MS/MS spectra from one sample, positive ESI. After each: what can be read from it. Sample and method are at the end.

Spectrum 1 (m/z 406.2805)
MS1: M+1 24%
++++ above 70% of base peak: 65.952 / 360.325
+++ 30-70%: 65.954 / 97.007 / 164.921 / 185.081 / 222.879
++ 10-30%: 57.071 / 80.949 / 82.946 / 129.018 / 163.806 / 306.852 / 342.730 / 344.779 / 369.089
Ion formula probably C20H40NO7+. The call may need more than this one scan. Much of the strong signal is not assigned to this ion. Eluted at 286 s. Collision energy 27.5.

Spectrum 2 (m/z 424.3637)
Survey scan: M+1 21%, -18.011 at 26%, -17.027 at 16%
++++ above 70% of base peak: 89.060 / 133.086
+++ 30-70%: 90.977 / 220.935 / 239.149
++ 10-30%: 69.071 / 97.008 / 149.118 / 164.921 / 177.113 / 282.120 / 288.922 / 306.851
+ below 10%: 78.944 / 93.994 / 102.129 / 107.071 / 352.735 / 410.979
Assigned ions: 239.149 C10H23O6+, 149.118 C7H17O3+, 107.071 C4H11O3+, 69.071 C5H9+. Tentatively Laureth-5, CCCCCCCCCCCCOCCOCCOCCOCCOCCO or a related isomer (C22H46O6, [M+NH4]+). Class: Organooxygen compounds. Confidence 0.59. Eluted at 289 s. Collision energy 27.5.
Structure candidates for C22H46O6 [M+NH4]+, most likely first: Laureth-5, CCCCCCCCCCCCOCCOCCOCCOCCOCCO 0.59 | CCCCCCCCCCC(C)OCCOCCOCCOCCOCCO 0.11 | not listed 0.30

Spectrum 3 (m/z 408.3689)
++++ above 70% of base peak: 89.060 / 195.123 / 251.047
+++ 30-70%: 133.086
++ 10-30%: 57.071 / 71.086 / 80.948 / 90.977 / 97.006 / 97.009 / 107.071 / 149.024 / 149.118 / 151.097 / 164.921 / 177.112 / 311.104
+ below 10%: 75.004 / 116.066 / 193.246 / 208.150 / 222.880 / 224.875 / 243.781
Ion formula probably C22H50NO5+. Confidence 0.64. The spectrum may be mixed. Eluted at 285 s. Collision energy 27.5.
Structure candidates for C22H46O5 [M+NH4]+, most likely first: 2-[2-[2-(2-tetradecoxyethoxy)ethoxy]ethoxy]ethanol, CCCCCCCCCCCCCCOCCOCCOCCOCCO 0.39 | CCCCCCCCCCCCC(C)OCCOCCOCCOCCO (in silico) 0.03 | not listed 0.58

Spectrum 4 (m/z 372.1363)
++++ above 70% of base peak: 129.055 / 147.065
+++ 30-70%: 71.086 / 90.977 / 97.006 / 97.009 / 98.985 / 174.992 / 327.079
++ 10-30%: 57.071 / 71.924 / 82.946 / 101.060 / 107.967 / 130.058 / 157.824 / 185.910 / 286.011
Mass differences fit C2H7N to 327.079. Fragments with one fitting formula: 129.055 C6H9O3+, 101.060 C5H9O2+, 71.086 C5H11+. The spectrum may be mixed. Eluted at 283 s. Collision energy 27.5.

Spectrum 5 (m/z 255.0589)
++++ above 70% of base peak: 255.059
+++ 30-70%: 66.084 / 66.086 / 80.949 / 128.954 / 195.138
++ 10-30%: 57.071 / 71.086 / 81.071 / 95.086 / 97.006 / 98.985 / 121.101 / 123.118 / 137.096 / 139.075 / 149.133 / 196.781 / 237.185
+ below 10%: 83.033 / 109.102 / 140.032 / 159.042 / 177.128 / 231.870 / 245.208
Not annotated. The spectrum may be mixed. Eluted at 284 s. Collision energy 27.5.

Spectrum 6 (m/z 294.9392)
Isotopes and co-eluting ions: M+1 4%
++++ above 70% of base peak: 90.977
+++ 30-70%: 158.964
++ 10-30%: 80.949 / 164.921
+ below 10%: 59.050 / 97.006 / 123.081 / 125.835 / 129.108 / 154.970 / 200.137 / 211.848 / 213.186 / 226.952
Reads as inorganic or metal-containing ion. Confidence 0.80. Eluted at 288 s. Collision energy 27.5.

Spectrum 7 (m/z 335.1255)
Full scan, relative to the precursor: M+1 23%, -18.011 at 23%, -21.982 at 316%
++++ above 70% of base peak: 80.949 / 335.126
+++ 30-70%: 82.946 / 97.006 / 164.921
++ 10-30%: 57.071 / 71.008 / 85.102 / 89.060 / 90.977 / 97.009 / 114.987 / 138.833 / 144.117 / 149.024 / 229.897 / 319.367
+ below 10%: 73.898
Composition C19H20NaO4+; not identified further. This ion alone may not settle the call. Much of the strong signal is not assigned to this ion. Eluted at 289 s. Collision energy 27.5.

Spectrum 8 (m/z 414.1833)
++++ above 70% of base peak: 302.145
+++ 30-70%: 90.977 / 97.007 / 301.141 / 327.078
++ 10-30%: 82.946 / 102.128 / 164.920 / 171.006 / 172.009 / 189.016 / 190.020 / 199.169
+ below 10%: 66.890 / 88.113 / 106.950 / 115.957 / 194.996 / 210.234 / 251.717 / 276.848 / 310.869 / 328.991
Fragments with one fitting formula: 102.128 C6H16N+, 88.113 C5H14N+. The spectrum may be mixed. Eluted at 283 s. Collision energy 27.5.

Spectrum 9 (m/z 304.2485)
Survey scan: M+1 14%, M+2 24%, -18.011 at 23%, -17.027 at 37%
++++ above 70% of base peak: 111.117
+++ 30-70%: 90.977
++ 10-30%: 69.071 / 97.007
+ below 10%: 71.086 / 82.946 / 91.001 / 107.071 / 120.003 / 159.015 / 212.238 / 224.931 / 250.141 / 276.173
[M+NH4]+ of C16H30O4; best candidate, uncertain: 2,2,4-Trimethyl-1,3-pentadienol diisobutyrate, CC(C)C(=O)OCC(C)(C)C(OC(=O)C(C)C)C(C)C. Class: Carboxylic acids and derivatives. Confidence 0.60. Eluted at 289 s. Collision energy 27.5.
Structure candidates for C16H30O4 [M+NH4]+, most likely first: 2,2,4-Trimethyl-1,3-pentadienol diisobutyrate, CC(C)C(=O)OCC(C)(C)C(OC(=O)C(C)C)C(C)C 0.60 | not listed 0.40

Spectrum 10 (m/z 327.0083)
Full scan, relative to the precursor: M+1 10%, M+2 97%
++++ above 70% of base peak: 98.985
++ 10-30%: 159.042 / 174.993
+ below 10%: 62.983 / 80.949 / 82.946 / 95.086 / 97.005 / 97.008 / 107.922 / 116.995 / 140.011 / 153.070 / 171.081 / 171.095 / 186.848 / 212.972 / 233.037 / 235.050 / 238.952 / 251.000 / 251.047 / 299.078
Ion formula probably C9H19Cl3O4P+. Eluted at 285 s. Collision energy 27.5.

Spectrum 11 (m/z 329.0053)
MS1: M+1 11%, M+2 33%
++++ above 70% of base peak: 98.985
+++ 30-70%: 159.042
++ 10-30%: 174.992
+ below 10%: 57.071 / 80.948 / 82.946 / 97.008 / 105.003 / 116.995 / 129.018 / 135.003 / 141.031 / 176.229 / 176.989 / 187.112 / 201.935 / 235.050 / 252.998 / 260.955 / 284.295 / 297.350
Ion formula probably C9H19Cl3O4P+. The selected precursor is its M+2 isotope peak. Eluted at 285 s. Collision energy 27.5.

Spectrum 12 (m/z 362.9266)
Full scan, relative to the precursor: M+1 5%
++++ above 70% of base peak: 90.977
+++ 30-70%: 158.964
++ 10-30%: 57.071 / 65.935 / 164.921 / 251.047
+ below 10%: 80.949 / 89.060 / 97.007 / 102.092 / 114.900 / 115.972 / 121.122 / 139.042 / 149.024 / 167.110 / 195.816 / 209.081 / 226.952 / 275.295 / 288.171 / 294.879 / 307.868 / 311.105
Reads as salt cluster ion (C5H5O10Na6+). Confidence 0.94. Eluted at 287 s. Collision energy 27.5.

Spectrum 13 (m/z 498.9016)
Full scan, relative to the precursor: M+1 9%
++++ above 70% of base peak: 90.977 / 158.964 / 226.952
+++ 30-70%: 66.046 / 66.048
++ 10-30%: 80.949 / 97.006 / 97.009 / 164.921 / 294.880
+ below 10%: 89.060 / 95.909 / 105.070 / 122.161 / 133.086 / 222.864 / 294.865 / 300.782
Reads as inorganic or metal-containing ion. Confidence 0.80. Eluted at 286 s. Collision energy 27.5.

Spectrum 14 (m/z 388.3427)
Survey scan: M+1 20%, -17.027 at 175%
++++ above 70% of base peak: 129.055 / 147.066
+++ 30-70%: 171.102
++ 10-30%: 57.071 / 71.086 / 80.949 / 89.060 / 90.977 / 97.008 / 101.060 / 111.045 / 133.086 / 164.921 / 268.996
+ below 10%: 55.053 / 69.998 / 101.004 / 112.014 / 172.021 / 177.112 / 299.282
[M+NH4]+ of C22H42O4, probably Di(2-ethylhexyl) adipate, CCCCC(CC)COC(=O)CCCCC(=O)OCC(CC)CCCC. Class: Fatty Acyls. Confidence 0.88. Eluted at 286 s. Collision energy 27.5.
Structure candidates for C22H42O4 [M+NH4]+, most likely first: Di(2-ethylhexyl) adipate, CCCCC(CC)COC(=O)CCCCC(=O)OCC(CC)CCCC 0.88 | not listed 0.12

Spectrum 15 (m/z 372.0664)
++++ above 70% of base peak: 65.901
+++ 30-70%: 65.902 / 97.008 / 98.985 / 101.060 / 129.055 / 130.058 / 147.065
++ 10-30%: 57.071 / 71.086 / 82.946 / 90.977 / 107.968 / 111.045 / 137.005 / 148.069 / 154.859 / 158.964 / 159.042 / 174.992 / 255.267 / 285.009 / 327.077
Fragments with one fitting formula: 129.055 C6H9O3+, 111.045 C6H7O2+, 101.060 C5H9O2+. The spectrum may be mixed. Eluted at 286 s. Collision energy 27.5.

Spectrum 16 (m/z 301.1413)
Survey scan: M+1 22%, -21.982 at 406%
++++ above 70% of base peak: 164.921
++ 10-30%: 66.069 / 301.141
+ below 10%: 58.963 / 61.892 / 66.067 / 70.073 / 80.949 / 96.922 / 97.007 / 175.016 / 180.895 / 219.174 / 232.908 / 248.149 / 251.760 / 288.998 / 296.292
Composition C16H22NaO4+; not identified further. This ion alone may not settle the call. Much of the strong signal is not assigned to this ion. Eluted at 285 s. Collision energy 27.5.

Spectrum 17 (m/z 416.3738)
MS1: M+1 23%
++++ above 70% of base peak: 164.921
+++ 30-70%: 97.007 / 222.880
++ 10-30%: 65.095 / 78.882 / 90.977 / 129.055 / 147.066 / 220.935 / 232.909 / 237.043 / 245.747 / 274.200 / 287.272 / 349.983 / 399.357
Ion formula probably C24H50NO4+. This scan alone may not settle the call. Much of the strong signal is not assigned to this ion. Eluted at 287 s. Collision energy 27.5.

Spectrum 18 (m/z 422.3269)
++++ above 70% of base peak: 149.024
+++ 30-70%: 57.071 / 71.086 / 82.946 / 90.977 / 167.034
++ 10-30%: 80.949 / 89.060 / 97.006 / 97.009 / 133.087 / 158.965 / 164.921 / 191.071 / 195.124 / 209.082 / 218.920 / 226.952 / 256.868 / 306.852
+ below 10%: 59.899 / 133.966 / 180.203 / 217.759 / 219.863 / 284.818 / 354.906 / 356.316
Assigned ions: 167.034 C8H7O4+, 149.024 C8H5O3+, 71.086 C5H11+, 57.071 C4H9+. Composition C25H44NO4+; not identified further. Much of the strong signal is not assigned to this ion. The spectrum may be mixed. Eluted at 288 s. Collision energy 27.5.

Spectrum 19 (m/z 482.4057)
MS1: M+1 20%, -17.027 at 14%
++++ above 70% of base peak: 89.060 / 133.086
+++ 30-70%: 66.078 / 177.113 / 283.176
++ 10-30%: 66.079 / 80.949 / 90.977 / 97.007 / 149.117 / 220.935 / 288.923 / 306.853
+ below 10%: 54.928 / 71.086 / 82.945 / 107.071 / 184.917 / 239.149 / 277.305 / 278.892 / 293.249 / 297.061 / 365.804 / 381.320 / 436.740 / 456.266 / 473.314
C25H56NO7+; most likely C25H52O7 as [M+NH4]+. No structure assigned. This scan alone may not settle the call. Confidence 0.90. Eluted at 288 s. Collision energy 27.5.
Structure candidates for C25H52O7 [M+NH4]+, most likely first: CCCCCCCCCCCCCOCCOCCOCCOCCOCCOCCO 0.27 | CCCCCCCCCCCC(C)OCCOCCOCCOCCOCCOCCO (in silico) 0.04 | not listed 0.69

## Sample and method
Organism: Homo sapiens
Mass spectrometer: Thermo Q Exactive Orbitrap
Preparation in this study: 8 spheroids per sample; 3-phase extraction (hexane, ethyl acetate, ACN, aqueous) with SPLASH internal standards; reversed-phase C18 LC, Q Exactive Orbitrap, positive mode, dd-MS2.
Time: day 19
Extract: hexane phase
Strain: TERT-hWA
Material: Adipocyte spheroids
Treatment: adipogenic differentiation cocktail
Method: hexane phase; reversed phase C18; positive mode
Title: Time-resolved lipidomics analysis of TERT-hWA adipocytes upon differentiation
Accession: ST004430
